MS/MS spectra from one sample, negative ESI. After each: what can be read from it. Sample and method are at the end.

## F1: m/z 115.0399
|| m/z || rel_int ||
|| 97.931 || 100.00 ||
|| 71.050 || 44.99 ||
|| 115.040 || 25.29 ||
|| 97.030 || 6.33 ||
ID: Likely formula C5H8O3 ([M-H]-, ion C5H7O3-). The spectrum may be mixed. RT 1361 s. Energy setting: 40.

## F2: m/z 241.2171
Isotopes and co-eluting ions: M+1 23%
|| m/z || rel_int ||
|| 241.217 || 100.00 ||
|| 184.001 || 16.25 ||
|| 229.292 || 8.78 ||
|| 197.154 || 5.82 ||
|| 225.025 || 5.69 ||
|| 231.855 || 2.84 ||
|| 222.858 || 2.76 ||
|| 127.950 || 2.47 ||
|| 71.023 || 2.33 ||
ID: Likely formula C15H30O2 ([M-H]-, ion C15H29O2-). RT 1365 s. Energy setting: 40.

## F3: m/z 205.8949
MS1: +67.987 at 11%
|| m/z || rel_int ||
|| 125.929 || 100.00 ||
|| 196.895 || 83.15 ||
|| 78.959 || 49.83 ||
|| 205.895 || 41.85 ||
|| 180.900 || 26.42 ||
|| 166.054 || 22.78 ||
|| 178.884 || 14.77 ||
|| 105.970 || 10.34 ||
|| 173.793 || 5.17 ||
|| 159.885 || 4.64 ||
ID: Reads as inorganic or metal-containing ion. RT 1361 s. Energy setting: 40.

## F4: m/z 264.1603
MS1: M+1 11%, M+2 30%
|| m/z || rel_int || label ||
|| 264.160 || 100.00 || C15H22NO3- (precursor) ||
|| 178.051 || 58.35 || C9H8NO3- (C6H14 lost) ||
|| 179.058 || 7.92 || C9H9NO3-• ||
|| 64.932 || 4.16 ||  ||
ID: Likely formula C15H23NO3 ([M-H]-, ion C15H22NO3-). RT 1367 s. Energy setting: 40.

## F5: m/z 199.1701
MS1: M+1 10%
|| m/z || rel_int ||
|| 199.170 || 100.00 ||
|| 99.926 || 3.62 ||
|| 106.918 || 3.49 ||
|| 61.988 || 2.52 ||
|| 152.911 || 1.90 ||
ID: Ion formula C12H23O2-; adduct and structure open. RT 1361 s. Energy setting: 40.

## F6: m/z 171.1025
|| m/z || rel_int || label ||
|| 171.104 || 100.00 || C9H15O3- (precursor) ||
|| 127.076 || 65.51 || C7H11O2- (C2H4O lost) ||
|| 96.960 || 48.46 ||  ||
|| 127.113 || 18.28 || C8H15O- (CO2 lost) ||
|| 59.013 || 10.34 || C2H3O2- ||
|| 153.089 || 8.52 ||  ||
|| 65.014 || 5.74 ||  ||
|| 156.123 || 5.61 ||  ||
|| 57.918 || 5.46 ||  ||
|| 73.030 || 5.15 || C3H5O2- (C6H10O lost) ||
ID: Ion formula probably C9H15O3-. The spectrum may be mixed. RT 1365 s. Energy setting: 40.

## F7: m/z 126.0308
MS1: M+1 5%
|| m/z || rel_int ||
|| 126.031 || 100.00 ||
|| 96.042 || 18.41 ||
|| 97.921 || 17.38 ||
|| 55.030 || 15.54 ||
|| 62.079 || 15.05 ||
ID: Likely formula C4H5N3O2 ([M-H]-, ion C4H4N3O2-). RT 1364 s. Energy setting: 40.

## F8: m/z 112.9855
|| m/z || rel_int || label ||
|| 68.996 || 100.00 || CF3- (CO2 lost) ||
|| 112.986 || 5.58 || C2F3O2- (precursor) ||
ID: Tentatively Trifluoroacetic acid, O=C(O)C(F)(F)F (C2HF3O2, [M-H]-). RT 1364 s. Energy setting: 40.
Possible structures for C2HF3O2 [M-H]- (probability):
- Trifluoroacetic acid, O=C(O)C(F)(F)F (0.54)
- 2,2-difluoro-2-hydroxyacetyl fluoride, O=C(F)C(O)(F)F (0.10)
- 3,3,4-trifluorodioxetane, FC1OOC1(F)F (0.04)
- not listed (0.32)

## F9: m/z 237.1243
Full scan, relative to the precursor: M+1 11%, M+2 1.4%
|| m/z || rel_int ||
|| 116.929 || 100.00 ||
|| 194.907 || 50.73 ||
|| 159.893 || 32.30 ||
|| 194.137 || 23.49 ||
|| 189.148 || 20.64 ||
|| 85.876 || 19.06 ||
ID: Ion formula C12H17N2O3-; adduct and structure open. This scan alone may not settle the call. Much of the strong signal is not assigned to this ion. RT 1362 s. Energy setting: 40.

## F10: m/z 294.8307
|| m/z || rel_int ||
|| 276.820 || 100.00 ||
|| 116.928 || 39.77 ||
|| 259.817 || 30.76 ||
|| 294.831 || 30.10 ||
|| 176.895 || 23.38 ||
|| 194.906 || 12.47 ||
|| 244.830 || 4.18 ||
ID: Reads as inorganic or metal-containing ion. RT 1367 s. Energy setting: 40.

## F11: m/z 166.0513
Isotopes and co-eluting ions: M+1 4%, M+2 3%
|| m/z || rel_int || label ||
|| 166.054 || 100.00 || C5H12NO3S- (precursor) ||
|| 79.957 || 52.10 ||  ||
|| 68.996 || 7.56 ||  ||
|| 80.965 || 3.38 || HO3S- (C5H11N lost) ||
|| 150.010 || 2.03 ||  ||
ID: Likely formula C5H13NO3S ([M-H]-, ion C5H12NO3S-). RT 1364 s. Energy setting: 40.
Possible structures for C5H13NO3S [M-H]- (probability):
- 5-aminopentane-1-sulfonic acid, NCCCCCS(=O)(=O)O (0.05)
- 2-(propylamino)ethanesulfonic acid, CCCNCCS(=O)(=O)O (0.05)
- 2-methyl-1-(methylamino)propane-1-sulfonic acid, CNC(C(C)C)S(=O)(=O)O (0.04)
- 3-amino-2-methylbutane-2-sulfonic acid, CC(N)C(C)(C)S(=O)(=O)O (0.04)
- not listed (0.82)

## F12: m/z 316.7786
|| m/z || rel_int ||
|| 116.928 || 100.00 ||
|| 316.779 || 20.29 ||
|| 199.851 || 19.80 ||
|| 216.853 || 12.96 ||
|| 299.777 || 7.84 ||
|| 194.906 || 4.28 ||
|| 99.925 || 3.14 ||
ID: Reads as inorganic or metal-containing ion. RT 1361 s. Energy setting: 40.

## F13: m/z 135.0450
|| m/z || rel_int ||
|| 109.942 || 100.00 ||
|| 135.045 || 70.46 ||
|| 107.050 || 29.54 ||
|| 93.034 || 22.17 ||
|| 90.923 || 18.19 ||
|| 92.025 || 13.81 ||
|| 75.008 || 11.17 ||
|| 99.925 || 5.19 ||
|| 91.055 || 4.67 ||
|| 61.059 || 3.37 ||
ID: Likely formula C8H8O2 ([M-H]-, ion C8H7O2-). The spectrum may be mixed. RT 1367 s. Energy setting: 40.

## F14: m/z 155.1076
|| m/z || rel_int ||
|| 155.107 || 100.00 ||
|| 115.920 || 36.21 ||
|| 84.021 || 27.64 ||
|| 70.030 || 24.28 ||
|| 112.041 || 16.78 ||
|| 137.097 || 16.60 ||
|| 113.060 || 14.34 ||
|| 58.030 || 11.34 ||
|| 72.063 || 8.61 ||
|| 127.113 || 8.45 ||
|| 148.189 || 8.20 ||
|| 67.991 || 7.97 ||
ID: Likely formula C9H16O2 ([M-H]-, ion C9H15O2-). The spectrum may be mixed. RT 1365 s. Energy setting: 40.

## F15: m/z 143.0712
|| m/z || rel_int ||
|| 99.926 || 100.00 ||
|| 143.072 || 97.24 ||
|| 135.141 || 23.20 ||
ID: Ion formula C7H11O3-; adduct and structure open. This scan alone may not settle the call. The spectrum may be mixed. RT 1364 s. Energy setting: 40.

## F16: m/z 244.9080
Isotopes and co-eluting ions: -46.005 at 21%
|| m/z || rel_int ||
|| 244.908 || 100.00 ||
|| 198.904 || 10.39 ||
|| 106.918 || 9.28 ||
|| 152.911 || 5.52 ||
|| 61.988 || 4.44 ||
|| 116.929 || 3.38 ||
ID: Reads as inorganic or metal-containing ion. RT 1366 s. Energy setting: 40.

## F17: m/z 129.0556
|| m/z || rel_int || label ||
|| 129.056 || 100.00 || C6H9O3- (precursor) ||
|| 59.014 || 43.16 || C2H3O2- (C4H6O lost) ||
|| 85.066 || 33.03 || C5H9O- (CO2 lost) ||
|| 111.045 || 29.92 || C6H7O2- (H2O lost) ||
|| 83.050 || 27.83 || C5H7O- (CH2O2 lost) ||
ID: Ion formula C6H9O3-; adduct and structure open. This scan alone may not settle the call. The spectrum may be mixed. RT 1363 s. Energy setting: 40.

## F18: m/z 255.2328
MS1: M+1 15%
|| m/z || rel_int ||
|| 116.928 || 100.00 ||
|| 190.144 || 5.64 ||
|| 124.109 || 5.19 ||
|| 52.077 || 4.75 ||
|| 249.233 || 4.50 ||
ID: Ion formula C16H31O2-; adduct and structure open. Much of the strong signal is not assigned to this ion. RT 1368 s. Energy setting: 40.

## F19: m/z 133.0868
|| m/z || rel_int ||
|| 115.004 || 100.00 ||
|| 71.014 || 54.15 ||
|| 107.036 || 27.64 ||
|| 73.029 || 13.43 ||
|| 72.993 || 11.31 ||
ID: Ion formula probably C6H13O3-. The spectrum may be mixed. RT 1362 s. Energy setting: 40.

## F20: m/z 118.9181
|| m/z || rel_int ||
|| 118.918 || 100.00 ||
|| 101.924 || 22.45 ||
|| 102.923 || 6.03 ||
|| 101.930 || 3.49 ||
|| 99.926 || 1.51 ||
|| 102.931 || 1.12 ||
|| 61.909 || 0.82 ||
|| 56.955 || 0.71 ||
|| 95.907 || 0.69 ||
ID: Reads as inorganic or metal-containing ion. The spectrum may be mixed. RT 1364 s. Energy setting: 40.

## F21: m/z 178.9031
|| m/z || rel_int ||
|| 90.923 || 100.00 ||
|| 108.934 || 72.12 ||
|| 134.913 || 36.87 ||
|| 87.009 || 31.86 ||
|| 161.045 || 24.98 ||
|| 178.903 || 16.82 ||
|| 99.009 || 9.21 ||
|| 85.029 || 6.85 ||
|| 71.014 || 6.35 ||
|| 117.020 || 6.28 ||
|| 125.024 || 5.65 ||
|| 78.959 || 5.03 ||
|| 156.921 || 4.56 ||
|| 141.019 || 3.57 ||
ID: Reads as inorganic or metal-containing ion. This scan alone may not settle the call. RT 1366 s. Energy setting: 40.

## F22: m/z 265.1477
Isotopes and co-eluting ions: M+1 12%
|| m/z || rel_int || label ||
|| 96.960 || 100.00 || HO4S- ||
|| 265.147 || 91.75 || C12H25O4S- (precursor) ||
|| 179.054 || 4.25 ||  ||
ID: Likely formula C12H26O4S ([M-H]-, ion C12H25O4S-). RT 1363 s. Energy setting: 40.
Possible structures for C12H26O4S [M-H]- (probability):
- Dodecyl sulfate, CCCCCCCCCCCCOS(=O)(=O)O (0.30)
- dodecan-6-yl hydrogen sulfate, CCCCCCC(CCCCC)OS(=O)(=O)O (0.05)
- dodecan-5-yl hydrogen sulfate, CCCCCCCC(CCCC)OS(=O)(=O)O (0.05)
- 7-methylundecyl hydrogen sulfate, CCCCC(C)CCCCCCOS(=O)(=O)O (0.04)
- 2-methylundecyl hydrogen sulfate, CCCCCCCCCC(C)COS(=O)(=O)O (0.04)
- not listed (0.52)

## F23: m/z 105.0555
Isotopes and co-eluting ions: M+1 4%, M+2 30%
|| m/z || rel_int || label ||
|| 59.014 || 100.00 || C2H3O2- (C2H6O lost) ||
|| 78.959 || 39.60 ||  ||
|| 61.029 || 29.93 || C2H5O2- (C2H4O lost) ||
|| 59.996 || 23.01 ||  ||
|| 88.863 || 9.89 ||  ||
|| 61.010 || 9.17 ||  ||
|| 95.108 || 9.08 ||  ||
ID: Tentatively Diethylene glycol, OCCOCCO or a related isomer (C4H10O3, [M-H]-). RT 1368 s. Energy setting: 40.
Possible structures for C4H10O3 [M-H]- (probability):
- Diethylene glycol, OCCOCCO (0.46)
- not listed (0.54)

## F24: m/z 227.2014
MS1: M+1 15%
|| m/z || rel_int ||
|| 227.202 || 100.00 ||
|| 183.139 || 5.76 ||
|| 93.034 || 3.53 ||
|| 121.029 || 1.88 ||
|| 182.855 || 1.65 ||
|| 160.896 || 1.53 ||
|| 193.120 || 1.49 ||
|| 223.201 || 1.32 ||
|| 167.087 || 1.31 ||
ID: Ion formula C14H27O2-; adduct and structure open. This scan alone may not settle the call. RT 1368 s. Energy setting: 40.

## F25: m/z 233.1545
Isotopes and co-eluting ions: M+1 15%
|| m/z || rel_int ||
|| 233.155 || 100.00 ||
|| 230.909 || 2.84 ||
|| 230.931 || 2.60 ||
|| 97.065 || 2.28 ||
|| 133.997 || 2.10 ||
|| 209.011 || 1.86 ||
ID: Ion formula C15H21O2-; adduct and structure open. RT 1365 s. Energy setting: 40.

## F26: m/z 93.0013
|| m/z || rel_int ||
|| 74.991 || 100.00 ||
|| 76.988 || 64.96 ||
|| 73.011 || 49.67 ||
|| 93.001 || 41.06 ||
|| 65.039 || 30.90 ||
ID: Ion formula probably C2H5O2S-. Another ion of the same compound would help confirm this. The spectrum may be mixed. RT 1365 s. Energy setting: 40.

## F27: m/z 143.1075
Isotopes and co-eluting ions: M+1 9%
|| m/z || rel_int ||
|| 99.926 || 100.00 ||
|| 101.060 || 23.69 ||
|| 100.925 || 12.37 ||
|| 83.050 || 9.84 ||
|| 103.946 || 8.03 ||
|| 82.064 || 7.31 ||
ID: Likely formula C8H16O2 ([M-H]-, ion C8H15O2-). Much of the strong signal is not assigned to this ion. RT 1367 s. Energy setting: 40.

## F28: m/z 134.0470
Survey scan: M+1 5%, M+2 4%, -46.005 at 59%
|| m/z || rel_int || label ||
|| 134.047 || 100.00 || C5H4N5- (precursor) ||
|| 107.036 || 22.12 || C4H3N4- (HCN lost) ||
|| 92.025 || 4.93 || C4H2N3- (CH2N2 lost) ||
|| 80.965 || 2.32 ||  ||
|| 90.923 || 2.15 ||  ||
|| 75.944 || 0.89 ||  ||
ID: Ion formula C5H4N5-; adduct and structure open. This scan alone may not settle the call. RT 1362 s. Energy setting: 40.

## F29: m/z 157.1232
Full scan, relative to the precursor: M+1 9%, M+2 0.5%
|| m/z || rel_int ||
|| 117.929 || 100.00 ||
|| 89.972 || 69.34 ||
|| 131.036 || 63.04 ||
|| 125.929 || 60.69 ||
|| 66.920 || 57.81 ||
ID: Ion formula C9H17O2-; adduct and structure open. Much of the strong signal is not assigned to this ion. RT 1363 s. Energy setting: 40.

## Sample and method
Mass spectrometer: Thermo Q Exactive HF-X Orbitrap
Run details: run type: pooled QC; method: data-dependent MS/MS, negative mode; material: Brain; chromatography: HILIC; SeQuant ZIC- pHILIC (150 x 2.1mm,5um)
Title: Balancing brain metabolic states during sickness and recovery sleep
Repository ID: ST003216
